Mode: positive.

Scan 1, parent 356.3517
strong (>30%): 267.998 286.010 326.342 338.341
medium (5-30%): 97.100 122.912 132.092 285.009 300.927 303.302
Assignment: Ion formula C22H46NO2+; adduct and structure open. A better scan would help confirm this. Estimated probability 0.97. Retention 44.8 min.
Assigned peaks: 338.341 C22H44NO+ loss of H2O; 326.342 C21H44NO+ loss of CH2O; 97.100 C7H13+

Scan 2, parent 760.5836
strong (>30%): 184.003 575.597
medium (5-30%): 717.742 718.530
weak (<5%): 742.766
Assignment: Ion formula C42H83NO8P+; adduct and structure open. Retention 44.9 min.

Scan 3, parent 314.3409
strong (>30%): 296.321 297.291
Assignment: Ion formula probably C20H44NO+. A better scan would help confirm this. Much of the strong signal is not assigned to this ion. Retention 45.0 min.

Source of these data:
Source: Homo sapiens
Mass spectrometer: LTQ Orbitrap Velos
Run details: material: Calu-3 2B4 cells; treatment: mock infection; time: 0 hours; method: lipidomics, positive mode
Data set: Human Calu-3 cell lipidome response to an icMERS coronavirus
